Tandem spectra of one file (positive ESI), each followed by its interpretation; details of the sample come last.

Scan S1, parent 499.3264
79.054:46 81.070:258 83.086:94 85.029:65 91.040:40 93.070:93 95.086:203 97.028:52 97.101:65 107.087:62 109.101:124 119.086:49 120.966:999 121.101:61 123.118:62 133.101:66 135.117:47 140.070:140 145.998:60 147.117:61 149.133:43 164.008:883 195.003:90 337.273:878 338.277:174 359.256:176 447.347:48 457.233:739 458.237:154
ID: Neutral losses: C6H10O5 to 337.273. Low-mass fragments fit 147.117 C11H15+, 133.101 C10H13+, 121.101 C9H13+, 109.101 C8H13+, 97.101 C7H13+, 95.086 C7H11+, 93.070 C7H9+, 85.029 C4H5O2+, 83.086 C6H11+, 81.070 C6H9+. No confident formula. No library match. Observed at 5.0 min.

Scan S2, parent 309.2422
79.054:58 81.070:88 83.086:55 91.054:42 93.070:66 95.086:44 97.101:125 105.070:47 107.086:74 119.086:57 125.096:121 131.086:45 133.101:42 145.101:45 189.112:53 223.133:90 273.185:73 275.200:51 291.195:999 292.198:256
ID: Tentative composition C19H33O3+. Some main peaks are unassigned, so the spectrum may be mixed. Observed at 5.0 min.

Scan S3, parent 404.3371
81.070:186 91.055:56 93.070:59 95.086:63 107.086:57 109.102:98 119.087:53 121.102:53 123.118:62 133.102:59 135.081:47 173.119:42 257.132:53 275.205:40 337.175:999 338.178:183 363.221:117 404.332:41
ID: Low-mass fragments fit 121.102 C9H13+, 119.087 C9H11+, 109.102 C8H13+, 107.086 C8H11+, 95.086 C7H11+, 93.070 C7H9+, 91.055 C7H7+, 81.070 C6H9+. No confident formula. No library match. Observed at 5.0 min.

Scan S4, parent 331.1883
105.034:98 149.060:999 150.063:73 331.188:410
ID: [M+Na]+ of C18H28O4; best candidate, uncertain: 2-(2-heptoxyethoxy)ethyl benzoate, CCCCCCCOCCOCCOC(=O)c1ccccc1. Observed at 5.0 min.
Peak assignments: 105.034 C7H5O+ | 149.060 C9H9O2+ | 331.188 C18H28NaO4+ precursor
Structure candidates for C18H28O4 [M+Na]+, most likely first: 2-(2-heptoxyethoxy)ethyl benzoate, CCCCCCCOCCOCCOC(=O)c1ccccc1 (0.57) | not listed (0.43)

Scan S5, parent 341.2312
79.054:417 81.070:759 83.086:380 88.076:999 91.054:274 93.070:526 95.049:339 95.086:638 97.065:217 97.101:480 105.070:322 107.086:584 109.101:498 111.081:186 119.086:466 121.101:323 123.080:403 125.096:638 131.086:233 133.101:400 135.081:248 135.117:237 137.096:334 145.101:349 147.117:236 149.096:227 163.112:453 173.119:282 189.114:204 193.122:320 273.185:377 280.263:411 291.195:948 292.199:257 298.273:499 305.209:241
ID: C19H33O5+; most likely C19H32O5 as [M+H]+. No structure assigned. Observed at 5.0 min.
Peak assignments: 79.054 C6H7+ | 81.070 C6H9+ | 83.086 C6H11+ | 91.054 C7H7+ | 93.070 C7H9+ | 95.049 C6H7O+ | 95.086 C7H11+ | 97.065 C6H9O+ | 97.101 C7H13+ | 105.070 C8H9+ | 107.086 C8H11+ | 109.101 C8H13+ | 111.081 C7H11O+ | 119.086 C9H11+ | 121.101 C9H13+ | 123.080 C8H11O+ | 125.096 C8H13O+ | 131.086 C10H11+ | 133.101 C10H13+ | 135.081 C9H11O+ | 135.117 C10H15+ | 137.096 C9H13O+ | 145.101 C11H13+ | 147.117 C11H15+ | 149.096 C10H13O+ | 163.112 C11H15O+ | 193.122 C12H17O2+ | 273.185 C18H25O2+ | 291.195 C18H27O3+ | 305.209 C19H29O3+

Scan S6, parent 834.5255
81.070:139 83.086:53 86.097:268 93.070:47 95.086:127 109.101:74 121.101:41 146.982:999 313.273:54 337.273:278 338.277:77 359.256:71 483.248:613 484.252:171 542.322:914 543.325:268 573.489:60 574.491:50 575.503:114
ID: Low-mass fragments fit 109.101 C8H13+, 95.086 C7H11+, 86.097 C5H12N+, 83.086 C6H11+, 81.070 C6H9+. Possible markers: 86.097 (leucine or isoleucine immonium). No confident formula. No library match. Observed at 5.0 min.

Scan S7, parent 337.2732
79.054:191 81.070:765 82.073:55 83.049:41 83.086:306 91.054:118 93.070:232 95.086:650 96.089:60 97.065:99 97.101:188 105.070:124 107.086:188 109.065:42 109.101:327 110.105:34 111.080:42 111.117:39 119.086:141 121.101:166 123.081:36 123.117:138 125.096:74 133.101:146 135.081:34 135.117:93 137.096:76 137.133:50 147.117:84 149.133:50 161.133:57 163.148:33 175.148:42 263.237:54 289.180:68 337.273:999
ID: A weak lead: MG 18:2, C21H38O4, [M+H-H2O]+. Observed at 5.0 min.
Peak assignments: 79.054 C6H7+ | 81.070 C6H9+ | 83.049 C5H7O+ | 83.086 C6H11+ | 91.054 C7H7+ | 93.070 C7H9+ | 95.086 C7H11+ | 97.065 C6H9O+ | 97.101 C7H13+ | 105.070 C8H9+ | 107.086 C8H11+ | 109.065 C7H9O+ | 109.101 C8H13+ | 111.080 C7H11O+ | 111.117 C8H15+ | 119.086 C9H11+ | 121.101 C9H13+ | 123.081 C8H11O+ | 123.117 C9H15+ | 125.096 C8H13O+ | 133.101 C10H13+ | 135.081 C9H11O+ | 135.117 C10H15+ | 137.096 C9H13O+ | 137.133 C10H17+ | 147.117 C11H15+ | 149.133 C11H17+ | 161.133 C12H17+ | 163.148 C12H19+ | 175.148 C13H19+ | 263.237 C18H31O+ | 337.273 C21H37O3+ precursor

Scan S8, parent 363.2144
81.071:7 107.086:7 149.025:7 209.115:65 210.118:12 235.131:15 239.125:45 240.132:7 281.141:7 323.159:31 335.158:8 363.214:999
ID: C19H32NaO5+; most likely C19H32O5 as [M+Na]+. No structure assigned. This scan alone may not settle the call. Observed at 5.0 min.
Peak assignments: 81.071 C6H9+ | 107.086 C8H11+ | 209.115 C10H18NaO3+ | 235.131 C12H20NaO3+ | 239.125 C11H20NaO4+ | 363.214 C19H32NaO5+ precursor

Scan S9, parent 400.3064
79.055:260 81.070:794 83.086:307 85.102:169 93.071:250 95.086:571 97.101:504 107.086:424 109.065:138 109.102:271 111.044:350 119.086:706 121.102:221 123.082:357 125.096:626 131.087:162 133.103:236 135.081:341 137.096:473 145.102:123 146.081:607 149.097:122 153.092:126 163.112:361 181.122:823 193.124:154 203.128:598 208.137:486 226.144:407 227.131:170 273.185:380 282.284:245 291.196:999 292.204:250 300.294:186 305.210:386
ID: Tentative composition C22H42NO5+. This scan alone may not settle the call. Observed at 5.0 min.
Peak assignments: 79.055 C6H7+ | 81.070 C6H9+ | 83.086 C6H11+ | 85.102 C6H13+ | 93.071 C7H9+ | 95.086 C7H11+ | 97.101 C7H13+ | 107.086 C8H11+ | 109.065 C7H9O+ | 111.044 C6H7O2+ | 119.086 C9H11+ | 125.096 C8H13O+ | 135.081 C9H11O+ | 137.096 C9H13O+ | 145.102 C11H13+ | 149.097 C10H13O+ | 153.092 C9H13O2+ | 163.112 C11H15O+ | 181.122 C11H17O2+ | 203.128 C10H19O4+ | 226.144 C12H20NO3+ | 305.210 C19H29O3+

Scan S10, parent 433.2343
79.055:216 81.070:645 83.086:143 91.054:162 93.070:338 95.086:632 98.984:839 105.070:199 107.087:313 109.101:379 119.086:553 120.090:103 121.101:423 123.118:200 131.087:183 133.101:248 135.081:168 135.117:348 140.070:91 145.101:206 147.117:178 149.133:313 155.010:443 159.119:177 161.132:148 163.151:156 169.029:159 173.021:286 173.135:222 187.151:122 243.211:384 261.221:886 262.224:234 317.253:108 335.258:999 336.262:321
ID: C21H38O7P+; most likely C21H37O7P as [M+H]+. No structure assigned. Class: Glycerophospholipids. Observed at 5.0 min.
Peak assignments: 79.055 C6H7+ | 81.070 C6H9+ | 83.086 C6H11+ | 91.054 C7H7+ | 93.070 C7H9+ | 95.086 C7H11+ | 98.984 H4O4P+ | 105.070 C8H9+ | 109.101 C8H13+ | 119.086 C9H11+ | 121.101 C9H13+ | 133.101 C10H13+ | 135.081 C9H11O+ | 135.117 C10H15+ | 145.101 C11H13+ | 147.117 C11H15+ | 149.133 C11H17+ | 155.010 C3H8O5P+ | 161.132 C12H17+ | 173.021 C3H10O6P+ | 243.211 C18H27+ | 261.221 C18H29O+ | 335.258 C21H35O3+

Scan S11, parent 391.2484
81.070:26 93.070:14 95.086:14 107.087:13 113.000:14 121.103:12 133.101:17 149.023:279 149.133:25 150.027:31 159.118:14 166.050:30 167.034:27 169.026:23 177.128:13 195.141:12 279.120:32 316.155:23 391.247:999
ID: Tentative composition C23H35O5+. This scan alone may not settle the call. Observed at 5.1 min.
Peak assignments: 81.070 C6H9+ | 93.070 C7H9+ | 95.086 C7H11+ | 133.101 C10H13+ | 149.023 C8H5O3+ | 149.133 C11H17+ | 159.118 C12H15+ | 167.034 C8H7O4+ | 177.128 C12H17O+ | 391.247 C23H35O5+ precursor

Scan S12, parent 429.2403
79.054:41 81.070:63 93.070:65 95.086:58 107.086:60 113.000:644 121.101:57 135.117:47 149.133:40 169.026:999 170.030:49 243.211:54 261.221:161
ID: Low-mass fragments fit 121.101 C9H13+, 107.086 C8H11+, 95.086 C7H11+, 93.070 C7H9+, 81.070 C6H9+. Tentative formulas, best first: C22H38O6P+, score 0.48. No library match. Observed at 5.1 min.

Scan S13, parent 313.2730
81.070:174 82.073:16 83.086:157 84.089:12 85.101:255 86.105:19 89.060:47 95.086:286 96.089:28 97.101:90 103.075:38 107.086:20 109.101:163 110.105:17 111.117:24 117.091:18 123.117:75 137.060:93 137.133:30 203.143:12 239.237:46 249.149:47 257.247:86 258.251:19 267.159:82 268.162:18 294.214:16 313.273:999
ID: A weak lead: MG 16:0, C19H38O4, [M+H-H2O]+. Observed at 5.1 min.
Peak assignments: 81.070 C6H9+ | 83.086 C6H11+ | 85.101 C6H13+ | 95.086 C7H11+ | 97.101 C7H13+ | 103.075 C5H11O2+ | 107.086 C8H11+ | 109.101 C8H13+ | 111.117 C8H15+ | 117.091 C6H13O2+ | 123.117 C9H15+ | 137.133 C10H17+ | 239.237 C16H31O+ | 257.247 C16H33O2+ | 313.273 C19H37O3+ precursor

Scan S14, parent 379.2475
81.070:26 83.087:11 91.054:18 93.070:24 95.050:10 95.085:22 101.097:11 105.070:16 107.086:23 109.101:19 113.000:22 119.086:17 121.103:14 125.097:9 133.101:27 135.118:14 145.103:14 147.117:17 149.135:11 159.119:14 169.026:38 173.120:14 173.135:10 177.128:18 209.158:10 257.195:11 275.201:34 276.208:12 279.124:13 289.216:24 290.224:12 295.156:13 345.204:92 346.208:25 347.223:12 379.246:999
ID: Low-mass fragments fit 147.117 C11H15+, 133.101 C10H13+, 119.086 C9H11+, 109.101 C8H13+, 107.086 C8H11+, 105.070 C8H9+, 101.097 C6H13O+, 95.085 C7H11+, 95.050 C6H7O+, 93.070 C7H9+, 91.054 C7H7+, 83.087 C6H11+, 81.070 C6H9+. Possible markers: 91.054 (benzyl or tropylium). No confident formula. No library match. Observed at 5.1 min.

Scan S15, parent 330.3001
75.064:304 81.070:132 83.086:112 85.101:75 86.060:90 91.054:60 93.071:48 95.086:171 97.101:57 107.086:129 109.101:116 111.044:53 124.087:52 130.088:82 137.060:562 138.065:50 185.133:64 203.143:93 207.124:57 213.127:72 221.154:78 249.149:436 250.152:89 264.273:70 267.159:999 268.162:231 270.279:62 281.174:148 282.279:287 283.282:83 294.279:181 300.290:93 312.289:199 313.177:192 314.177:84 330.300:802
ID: Tentative composition C19H40NO3+. Observed at 5.1 min.

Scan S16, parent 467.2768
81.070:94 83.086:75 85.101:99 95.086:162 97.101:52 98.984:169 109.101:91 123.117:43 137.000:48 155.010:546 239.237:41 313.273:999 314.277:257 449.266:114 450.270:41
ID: Tentative composition C22H44O8P+. Class: Glycerophospholipids. Observed at 5.1 min.
Peak assignments: 81.070 C6H9+ | 83.086 C6H11+ | 85.101 C6H13+ | 95.086 C7H11+ | 97.101 C7H13+ | 98.984 H4O4P+ | 109.101 C8H13+ | 123.117 C9H15+ | 137.000 C3H6O4P+ | 155.010 C3H8O5P+ | 239.237 C16H31O+ | 313.273 C19H37O3+ | 449.266 C22H42O7P+

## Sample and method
Organism or sample type: Zea mays
Instrument: Q-Exactive
Preparation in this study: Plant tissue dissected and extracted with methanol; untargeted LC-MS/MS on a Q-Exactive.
Treatment: untreated control
Material: corn plant tissue
Extract: methanol
Data set: Corn-Bacillus Interaction V
Tags: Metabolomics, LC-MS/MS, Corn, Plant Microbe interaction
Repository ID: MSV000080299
